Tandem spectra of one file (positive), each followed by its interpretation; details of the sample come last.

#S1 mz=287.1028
mz 255.0766 abund 1.00 [C14H11N2O3+ (loss of CH4O)] / mz 287.1025 abund 0.78 [C15H15N2O4+ (precursor)] / mz 211.0869 abund 0.14 [C13H11N2O+ (loss of C2H4O3)] / mz 179.0603 abund 0.09 [C12H7N2+] / mz 145.1014 abund 0.07 [C11H13+] / mz 237.1123 abund 0.05 / mz 191.1068 abund 0.05 [C12H15O2+ (loss of C3N2O2)] / mz 95.0856 abund 0.05 [C7H11+] / mz 107.0856 abund 0.05 [C8H11+] / mz 269.1548 abund 0.05 / mz 173.0961 abund 0.04 [C12H13O+] / mz 93.0699 abund 0.04 [C7H9+]
Assignment: C15H15N2O4+; most likely C15H14N2O4 as [M+H]+. No structure assigned. (p = 0.74). Eluted at 382 s.
Ranked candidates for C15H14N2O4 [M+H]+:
COC(OC)c1nc(C(=O)O)cc2c1[nH]c1ccccc12 (in silico), p=0.14
none of these, p=0.86

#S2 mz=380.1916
mz 87.0442 abund 1.00 [C4H7O2+] / mz 155.0703 abund 0.70 [C8H11O3+] / mz 173.0810 abund 0.40 [C8H13O4+] / mz 191.0914 abund 0.27 [C8H15O5+] / mz 259.1176 abund 0.25 [C12H19O6+] / mz 105.0547 abund 0.21 [C4H9O3+] / mz 277.1284 abund 0.09 [C12H21O7+] / mz 345.1689 abund 0.07 / mz 363.1800 abund 0.07 / mz 363.1434 abund 0.07 / mz 282.1531 abund 0.06 / mz 345.1331 abund 0.05 / mz 241.1062 abund 0.05 / mz 281.1508 abund 0.04
Assignment: [M+NH4]+ of C16H26O9, probably CC(O)CC(=O)OC(C)CC(=O)OC(C)CC(=O)OC(C)CC(=O)O. Class: Carboxylic acids and derivatives. (p = 0.71). Eluted at 375 s.
Ranked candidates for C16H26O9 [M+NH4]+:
CC(O)CC(=O)OC(C)CC(=O)OC(C)CC(=O)OC(C)CC(=O)O, p=0.71
none of these, p=0.29

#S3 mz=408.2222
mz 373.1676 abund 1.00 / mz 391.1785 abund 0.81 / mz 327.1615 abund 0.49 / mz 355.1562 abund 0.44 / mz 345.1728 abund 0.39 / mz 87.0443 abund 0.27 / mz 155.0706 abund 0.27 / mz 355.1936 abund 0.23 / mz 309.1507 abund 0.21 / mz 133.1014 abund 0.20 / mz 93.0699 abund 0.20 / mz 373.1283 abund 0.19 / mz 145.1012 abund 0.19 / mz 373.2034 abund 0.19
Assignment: The ion is C18H34NO9+. This scan alone may not settle the call. Much of the strong signal is not assigned to this ion. Eluted at 379 s.

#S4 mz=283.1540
mz 125.0961 abund 1.00 [C8H13O+] / mz 265.1799 abund 0.75 / mz 219.1744 abund 0.23 / mz 139.0753 abund 0.16 [C8H11O2+] / mz 107.0855 abund 0.14 [C8H11+] / mz 223.1327 abund 0.14 [C13H19O3+ (loss of C2H4O2)] / mz 205.1586 abund 0.14 [C14H21O+ (loss of CH2O4)] / mz 149.0961 abund 0.13 [C10H13O+] / mz 247.1692 abund 0.12 / mz 209.1171 abund 0.11 [C12H17O3+ (loss of C3H6O2)] / mz 145.1012 abund 0.09 [C11H13+] / mz 181.0862 abund 0.08 [C10H13O3+] / mz 111.0805 abund 0.08 [C7H11O+] / mz 163.1118 abund 0.07 [C11H15O+]
Assignment: C15H23O5+; most likely C15H22O5 as [M+H]+. No structure assigned. (p = 0.74). Eluted at 403 s.
Ranked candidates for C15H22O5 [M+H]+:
artemisinin, CC1CCC2C(C)C(=O)OC3OC4(C)CCC1C32OO4, p=0.15
CC1CCC2C(C)C(=O)OC23C2OOC(C)(CCC13)O2, p=0.05
CC1CCC2CC(=O)OC3(C)OC4(C)CCC1C23OO4, p=0.05
CC1CCC2C(C)(C=O)OC3OC4(C)CCC1C32OO4, p=0.04
CC1C2(O)CC34CC(=O)OC3(CC(O)C4C)C1(C)CO2, p=0.03
none of these, p=0.68

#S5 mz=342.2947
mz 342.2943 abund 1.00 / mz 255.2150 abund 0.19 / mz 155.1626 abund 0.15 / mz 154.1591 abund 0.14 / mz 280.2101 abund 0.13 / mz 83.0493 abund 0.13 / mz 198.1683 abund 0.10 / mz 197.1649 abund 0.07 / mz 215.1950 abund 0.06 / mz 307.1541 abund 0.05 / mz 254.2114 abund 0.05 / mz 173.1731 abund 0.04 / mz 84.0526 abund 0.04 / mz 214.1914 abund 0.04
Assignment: Ion formula probably C18H37N4O2+. The selected precursor is its M+1 isotope peak. Eluted at 369 s.

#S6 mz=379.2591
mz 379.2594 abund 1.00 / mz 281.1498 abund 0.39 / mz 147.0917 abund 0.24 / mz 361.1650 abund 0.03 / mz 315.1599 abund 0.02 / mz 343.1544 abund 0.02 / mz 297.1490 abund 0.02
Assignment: Candidate ion formulas, none certain: C21H35N2O4+ (score 0.51, explains 72%). Under C21H35N2O4+: assigned ions: 281.1498 C14H21N2O4+, 147.0917 C9H11N2+. Eluted at 377 s.

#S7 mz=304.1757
mz 99.0441 abund 1.00 [C5H7O2+] / mz 127.0754 abund 0.51 [C7H11O2+] / mz 81.0701 abund 0.44 [C6H9+] / mz 109.0649 abund 0.24 [C7H9O+] / mz 97.0649 abund 0.20 [C6H9O+] / mz 125.0597 abund 0.10 [C7H9O2+] / mz 85.0649 abund 0.09 [C5H9O+] / mz 79.0544 abund 0.09 [C6H7+] / mz 87.0441 abund 0.05 [C4H7O2+] / mz 259.1442 abund 0.04 / mz 117.0546 abund 0.04 [C5H9O3+]
Assignment: Ion formula probably C14H26NO6+. (p = 0.83). Eluted at 427 s.

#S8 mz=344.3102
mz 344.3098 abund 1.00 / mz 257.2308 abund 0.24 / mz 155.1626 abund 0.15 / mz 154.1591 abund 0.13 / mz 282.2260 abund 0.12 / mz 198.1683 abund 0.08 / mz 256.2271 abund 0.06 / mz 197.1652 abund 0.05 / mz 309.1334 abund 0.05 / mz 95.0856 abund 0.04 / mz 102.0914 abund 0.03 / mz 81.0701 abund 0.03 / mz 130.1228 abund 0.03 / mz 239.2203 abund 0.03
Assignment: By mass alone: 154.1591 C10H20N+, 130.1228 C7H16NO+, 102.0914 C5H12NO+, 95.0856 C7H11+, 81.0701 C6H9+. Eluted at 367 s.

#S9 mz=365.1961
mz 365.1966 abund 1.00 [C20H29O6+ (precursor)] / mz 347.1861 abund 0.98 [C20H27O5+ (loss of H2O)] / mz 329.1752 abund 0.82 [C20H25O4+ (loss of 2 H2O)] / mz 347.1490 abund 0.74 / mz 107.0857 abund 0.67 [C8H11+] / mz 301.1440 abund 0.66 [C18H21O4+ (loss of C2H8O2)] / mz 283.1699 abund 0.61 [C19H23O2+ (loss of CH6O4)] / mz 119.0857 abund 0.59 [C9H11+] / mz 133.1013 abund 0.57 [C10H13+] / mz 301.1801 abund 0.57 [C19H25O3+ (loss of CH2O2 + H2O)] / mz 95.0856 abund 0.55 [C7H11+] / mz 151.0756 abund 0.54 [C9H11O2+] / mz 81.0700 abund 0.54 [C6H9+] / mz 145.1013 abund 0.54 [C11H13+]
Assignment: C20H29O6+; most likely C20H28O6 as [M+H]+. No structure assigned. (p = 0.88). Eluted at 385 s.

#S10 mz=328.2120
mz 119.0856 abund 1.00 [C9H11+] / mz 166.0989 abund 0.50 [C10H14O2+•] / mz 147.0804 abund 0.48 [C10H11O+] / mz 165.0911 abund 0.24 [C10H13O2+] / mz 123.0804 abund 0.16 [C8H11O+] / mz 105.0699 abund 0.09 [C8H9+] / mz 183.1016 abund 0.09 [C10H15O3+] / mz 278.1752 abund 0.08 [C16H24NO3+ (loss of CH6O2)] / mz 293.0034 abund 0.07 / mz 109.0648 abund 0.05 [C7H9O+] / mz 108.0570 abund 0.04 / mz 311.0139 abund 0.04 / mz 296.1857 abund 0.04 [C16H26NO4+ (loss of CH4O)]
Assignment: Ion formula probably C17H30NO5+. (p = 0.88). Eluted at 420 s.

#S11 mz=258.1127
mz 258.1114 abund 1.00 [C15H16NO3+ (precursor)] / mz 113.0598 abund 0.18 [C6H9O2+] / mz 230.1168 abund 0.17 [C14H16NO2+ (loss of CO)] / mz 164.0707 abund 0.16 [C9H10NO2+ (loss of C6H6O)] / mz 223.1330 abund 0.15 / mz 202.1229 abund 0.13 [C13H16NO+ (loss of C2O2)] / mz 241.1437 abund 0.12 / mz 111.0806 abund 0.10 [C7H11O+] / mz 230.1366 abund 0.09 / mz 243.1089 abund 0.09 / mz 229.0928 abund 0.07 / mz 205.1225 abund 0.07 / mz 122.0601 abund 0.07 [C7H8NO+] / mz 177.1275 abund 0.05
Assignment: Ion formula probably C15H16NO3+. (p = 0.65). Eluted at 387 s.

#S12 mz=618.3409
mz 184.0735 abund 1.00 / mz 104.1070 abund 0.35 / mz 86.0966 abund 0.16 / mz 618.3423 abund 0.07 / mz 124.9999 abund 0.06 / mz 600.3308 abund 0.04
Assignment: Candidate ion formulas, none certain: C30H53NO10P+ (score 0.80, explains 100%). Top candidate: [M+H]+ of C30H52NO10P. Under C30H53NO10P+: main product ions: 600.3308 C30H51NO9P+, 184.0735 C5H15NO4P+, 124.9999 C2H6O4P+, 104.1070 C5H14NO+, 86.0966 C5H12N+. Eluted at 412 s.

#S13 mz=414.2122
mz 379.1766 abund 1.00 / mz 361.1658 abund 0.81 [C20H25O6+ (loss of 2 H2O + NH3)] / mz 333.1711 abund 0.65 / mz 315.1602 abund 0.56 [C19H23O4+ (loss of CH9NO4)] / mz 397.1912 abund 0.37 / mz 351.1819 abund 0.33 / mz 287.1653 abund 0.31 [C18H23O3+] / mz 319.1553 abund 0.30 / mz 343.1553 abund 0.29 / mz 379.1376 abund 0.26 / mz 107.0856 abund 0.24 [C8H11+] / mz 273.1498 abund 0.24 / mz 333.1338 abund 0.24 [C18H21O6+ (loss of C2H11NO2)] / mz 361.2032 abund 0.24
Assignment: C20H32NO8+; most likely C20H28O8 as [M+NH4]+. No structure assigned. (p = 0.98). Eluted at 385 s.

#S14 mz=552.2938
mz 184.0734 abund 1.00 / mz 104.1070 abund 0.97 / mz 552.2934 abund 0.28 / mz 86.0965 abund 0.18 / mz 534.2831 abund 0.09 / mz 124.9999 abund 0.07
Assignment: Candidate ion formulas, none certain: C30H43NNaO7+ (score 0.68, explains 100%). Top candidate: [M+Na]+ of C30H43NO7. Under C30H43NNaO7+: peaks explained: 534.2831 C30H41NNaO6+, 184.0734 C10H11NNaO+, 104.1070 C5H14NO+, 86.0965 C5H12N+. Eluted at 411 s.

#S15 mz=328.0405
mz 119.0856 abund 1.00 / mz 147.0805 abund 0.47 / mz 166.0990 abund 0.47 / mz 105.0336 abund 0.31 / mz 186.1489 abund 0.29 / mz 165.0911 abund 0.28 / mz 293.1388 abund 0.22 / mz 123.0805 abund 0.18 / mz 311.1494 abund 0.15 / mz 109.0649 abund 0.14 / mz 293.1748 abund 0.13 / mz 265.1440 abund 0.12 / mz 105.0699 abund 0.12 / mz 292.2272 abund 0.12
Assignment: By mass alone: 123.0805 C8H11O+, 119.0856 C9H11+, 109.0649 C7H9O+, 105.0699 C8H9+. Candidate ion formulas, none certain: C14H15ClNO4S+ (score 0.25, explains 59%). Eluted at 424 s.

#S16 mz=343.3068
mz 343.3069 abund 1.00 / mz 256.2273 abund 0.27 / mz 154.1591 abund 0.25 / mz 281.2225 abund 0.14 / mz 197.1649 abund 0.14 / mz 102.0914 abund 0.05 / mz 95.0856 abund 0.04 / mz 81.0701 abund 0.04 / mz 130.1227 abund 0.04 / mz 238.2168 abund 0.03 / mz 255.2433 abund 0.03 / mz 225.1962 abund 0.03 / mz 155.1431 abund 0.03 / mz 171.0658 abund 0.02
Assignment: By mass alone: 154.1591 C10H20N+, 130.1227 C7H16NO+, 102.0914 C5H12NO+, 95.0856 C7H11+, 81.0701 C6H9+. Candidate ion formulas, none certain: C18H39N4O2+ (score 0.29, explains 85%). Eluted at 374 s.

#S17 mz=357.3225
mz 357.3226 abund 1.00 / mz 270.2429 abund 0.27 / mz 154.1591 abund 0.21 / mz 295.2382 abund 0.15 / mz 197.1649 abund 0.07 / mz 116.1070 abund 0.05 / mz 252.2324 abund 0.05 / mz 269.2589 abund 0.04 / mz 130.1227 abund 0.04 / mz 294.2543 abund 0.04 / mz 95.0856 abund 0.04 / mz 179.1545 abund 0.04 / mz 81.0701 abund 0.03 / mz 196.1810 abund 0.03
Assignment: By mass alone: 154.1591 C10H20N+, 130.1227 C7H16NO+, 116.1070 C6H14NO+, 95.0856 C7H11+, 81.0701 C6H9+. Candidate ion formulas, none certain: C19H41N4O2+ (score 0.32, explains 88%). Eluted at 403 s.

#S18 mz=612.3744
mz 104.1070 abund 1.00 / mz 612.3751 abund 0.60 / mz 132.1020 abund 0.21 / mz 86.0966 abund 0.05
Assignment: Candidate ion formulas, none certain: C32H54NO10+ (score 0.90, explains 100%). Under C32H54NO10+: main product ions: 132.1020 C6H14NO2+, 104.1070 C5H14NO+, 86.0966 C5H12N+. Eluted at 423 s.

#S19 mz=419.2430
mz 149.0235 abund 1.00 [C8H5O3+] / mz 267.1746 abund 0.73 [C19H23O+] / mz 256.0276 abund 0.72 / mz 121.0649 abund 0.61 [C8H9O+] / mz 274.0383 abund 0.45 / mz 173.0962 abund 0.40 [C12H13O+] / mz 147.0806 abund 0.36 [C10H11O+] / mz 135.0805 abund 0.32 [C9H11O+] / mz 147.1169 abund 0.22 [C11H15+] / mz 107.0856 abund 0.21 [C8H11+] / mz 111.0442 abund 0.18 [C6H7O2+] / mz 201.1121 abund 0.18 [C10H17O4+] / mz 401.2398 abund 0.18 / mz 202.1154 abund 0.17
Assignment: Ion formula probably C24H35O6+. (p = 0.84). Eluted at 380 s.
Ranked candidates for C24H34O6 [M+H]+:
CC(=O)OCC(=O)C1(O)CCC2C3CCC4=CC(=O)C(C)CC4(C)C3C(O)CC21C, p=0.14
CC(=O)OCC(=O)C1(O)C(C)CC2C3CCC4CC(=O)C=CC4(C)C3C(O)CC21C, p=0.06
CCC(=O)OC1(C(=O)CO)CCC2C3CCC4=CC(=O)C(O)CC4(C)C3CCC21C, p=0.06
none of these, p=0.74

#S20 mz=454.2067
mz 419.1659 abund 1.00 / mz 373.1647 abund 0.63 [C21H25O6+ (loss of CH7NO3)] / mz 89.0598 abund 0.63 [C4H9O2+] / mz 401.1594 abund 0.58 [C22H25O7+ (loss of 2 H2O + NH3)] / mz 437.1798 abund 0.54 [C22H29O9+ (loss of NH3)] / mz 391.1761 abund 0.45 [C21H27O7+ (loss of CH5NO2)] / mz 401.1979 abund 0.42 / mz 355.1541 abund 0.41 [C21H23O5+ (loss of CH9NO4)] / mz 133.0859 abund 0.38 [C6H13O3+] / mz 103.0390 abund 0.33 [C4H7O3+] / mz 355.1918 abund 0.33 / mz 419.2122 abund 0.30 / mz 373.2028 abund 0.30 / mz 327.1593 abund 0.27 [C20H23O4+]
Assignment: C22H32NO9+; most likely C22H28O9 as [M+NH4]+. No structure assigned. (p = 0.95). Eluted at 371 s.

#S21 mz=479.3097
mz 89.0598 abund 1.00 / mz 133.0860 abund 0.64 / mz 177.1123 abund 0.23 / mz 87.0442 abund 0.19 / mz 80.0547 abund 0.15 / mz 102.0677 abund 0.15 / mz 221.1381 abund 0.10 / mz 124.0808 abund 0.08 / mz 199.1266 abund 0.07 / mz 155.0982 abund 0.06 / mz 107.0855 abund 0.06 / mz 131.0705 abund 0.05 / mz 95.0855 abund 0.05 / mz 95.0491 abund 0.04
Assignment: By mass alone: 133.0860 C6H13O3+, 107.0855 C8H11+, 89.0598 C4H9O2+, 87.0442 C4H7O2+. Commonly read as 133.0860 (polyethylene glycol unit), 89.0598 (polyethylene glycol unit), though other structures fit. Eluted at 373 s.

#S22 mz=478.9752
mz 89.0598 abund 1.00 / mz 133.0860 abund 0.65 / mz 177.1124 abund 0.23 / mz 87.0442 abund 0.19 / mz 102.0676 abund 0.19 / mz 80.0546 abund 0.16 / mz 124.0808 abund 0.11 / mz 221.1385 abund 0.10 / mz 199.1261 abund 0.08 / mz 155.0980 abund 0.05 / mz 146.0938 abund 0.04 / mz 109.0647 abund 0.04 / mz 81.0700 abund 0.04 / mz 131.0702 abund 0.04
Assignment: By mass alone: 133.0860 C6H13O3+, 89.0598 C4H9O2+, 87.0442 C4H7O2+. Commonly read as 133.0860 (polyethylene glycol unit), 89.0598 (polyethylene glycol unit), though other structures fit. Eluted at 373 s.

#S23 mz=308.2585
mz 308.2586 abund 1.00 [C19H34NO2+ (precursor)] / mz 240.1960 abund 0.88 [C14H26NO2+ (loss of C5H8)] / mz 104.0706 abund 0.60 [C4H10NO2+] / mz 170.1177 abund 0.42 [C9H16NO2+] / mz 116.0707 abund 0.41 [C5H10NO2+] / mz 172.1333 abund 0.39 [C9H18NO2+] / mz 238.1804 abund 0.33 [C14H24NO2+ (loss of C5H10)] / mz 184.1333 abund 0.20 [C10H18NO2+] / mz 87.0442 abund 0.18 [C4H7O2+] / mz 98.0601 abund 0.14 [C5H8NO+] / mz 151.0755 abund 0.14 [C9H11O2+] / mz 152.0791 abund 0.12 / mz 290.1791 abund 0.12 / mz 273.1484 abund 0.10
Assignment: Ion formula probably C19H34NO2+. (p = 0.80). Eluted at 407 s.

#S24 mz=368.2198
mz 368.2199 abund 1.00 [C16H35NO6P+ (precursor)] / mz 104.1071 abund 0.81 [C5H14NO+] / mz 86.0966 abund 0.39 [C5H12N+] / mz 184.0735 abund 0.28 [C5H15NO4P+] / mz 124.9999 abund 0.25 [C2H6O4P+] / mz 181.0262 abund 0.22 [C5H10O5P+] / mz 333.1702 abund 0.18 / mz 240.0997 abund 0.15 [C8H19NO5P+] / mz 351.1812 abund 0.14 / mz 315.1594 abund 0.09 / mz 305.1751 abund 0.09 / mz 351.1435 abund 0.09 / mz 287.1645 abund 0.08 / mz 333.1333 abund 0.08
Assignment: C16H35NO6P+; most likely C16H34NO6P as [M+H]+. No structure assigned. Class: Glycerophospholipids. (p = 0.74). Eluted at 392 s.

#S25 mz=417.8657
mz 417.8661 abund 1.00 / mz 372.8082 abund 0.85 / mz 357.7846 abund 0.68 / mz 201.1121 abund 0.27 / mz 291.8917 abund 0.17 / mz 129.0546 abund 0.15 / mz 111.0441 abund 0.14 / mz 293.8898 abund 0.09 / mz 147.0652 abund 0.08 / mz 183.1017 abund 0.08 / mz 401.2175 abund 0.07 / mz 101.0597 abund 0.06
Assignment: Neutral losses: C2H7N to 372.8082. By mass alone: 147.0652 C6H11O4+, 129.0546 C6H9O3+, 111.0441 C6H7O2+, 101.0597 C5H9O2+. Eluted at 371 s.

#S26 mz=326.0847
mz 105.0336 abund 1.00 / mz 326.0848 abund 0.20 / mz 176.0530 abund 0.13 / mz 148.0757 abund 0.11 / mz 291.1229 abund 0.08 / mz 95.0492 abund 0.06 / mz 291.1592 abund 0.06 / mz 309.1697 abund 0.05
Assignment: Candidate ion formulas, none certain: C18H16NO3S+ (score 0.82, explains 61%); C12H17NNaO8+ (score 0.17, explains 58%). Top candidate: [M+H]+ of C18H15NO3S. Under C18H16NO3S+: peaks explained: 176.0530 C10H10NS+, 148.0757 C9H10NO+, 105.0336 C7H5O+, 95.0492 C6H7O+. Eluted at 425 s.

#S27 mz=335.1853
mz 317.1761 abund 1.00 / mz 335.1861 abund 0.98 [C19H27O5+ (precursor)] / mz 271.1704 abund 0.57 / mz 299.1656 abund 0.56 / mz 107.0856 abund 0.56 [C8H11+] / mz 119.0856 abund 0.50 [C9H11+] / mz 145.1013 abund 0.47 [C11H13+] / mz 95.0856 abund 0.45 [C7H11+] / mz 81.0701 abund 0.45 [C6H9+] / mz 93.0700 abund 0.44 [C7H9+] / mz 317.1396 abund 0.42 / mz 243.1384 abund 0.42 [C16H19O2+ (loss of C3H8O3)] / mz 171.1169 abund 0.42 [C13H15+] / mz 105.0700 abund 0.40 [C8H9+]
Assignment: The ion is C19H27O5+. (p = 1.00). Eluted at 423 s.

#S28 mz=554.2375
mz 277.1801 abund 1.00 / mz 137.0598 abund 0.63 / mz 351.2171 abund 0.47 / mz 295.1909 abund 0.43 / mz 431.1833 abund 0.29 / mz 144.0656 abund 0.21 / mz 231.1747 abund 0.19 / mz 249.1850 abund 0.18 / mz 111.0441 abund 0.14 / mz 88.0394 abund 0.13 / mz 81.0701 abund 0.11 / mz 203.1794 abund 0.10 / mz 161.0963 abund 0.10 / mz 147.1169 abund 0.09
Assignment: By mass alone: 147.1169 C11H15+, 144.0656 C6H10NO3+, 137.0598 C8H9O2+, 111.0441 C6H7O2+, 88.0394 C3H6NO2+, 81.0701 C6H9+. Candidate ion formulas, none certain: C30H36NO9+ (score 0.11, explains 94%). Eluted at 406 s.

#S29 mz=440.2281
mz 405.1916 abund 1.00 [C22H29O7+ (loss of H2O + NH3)] / mz 387.1806 abund 0.82 [C22H27O6+ (loss of 2 H2O + NH3)] / mz 359.1862 abund 0.68 [C21H27O5+ (loss of CH7NO3)] / mz 405.1529 abund 0.64 / mz 341.1753 abund 0.59 [C21H25O4+ (loss of CH9NO4)] / mz 423.1549 abund 0.49 / mz 369.1699 abund 0.44 [C22H25O5+ (loss of H9NO3)] / mz 99.0441 abund 0.42 [C5H7O2+] / mz 313.1802 abund 0.41 [C20H25O3+] / mz 359.1483 abund 0.40 [C20H23O6+ (loss of C2H11NO2)] / mz 377.1591 abund 0.38 [C20H25O7+ (loss of C2H9NO)] / mz 423.2055 abund 0.33 / mz 107.0857 abund 0.32 [C8H11+] / mz 345.1703 abund 0.31 [C20H25O5+ (loss of C2H9NO3)]
Assignment: C22H34NO8+; most likely C22H30O8 as [M+NH4]+. No structure assigned. (p = 0.88). Eluted at 390 s.

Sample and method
Source given for the study: environmental samples
Acquired on: Q Exactive
Study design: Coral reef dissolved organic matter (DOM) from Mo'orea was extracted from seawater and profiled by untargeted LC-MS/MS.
Method: Q Exactive LC-MS/MS, PPL extract
Material: seawater DOM (PPL extract)
Setting: coral reef, Mo'orea
Study: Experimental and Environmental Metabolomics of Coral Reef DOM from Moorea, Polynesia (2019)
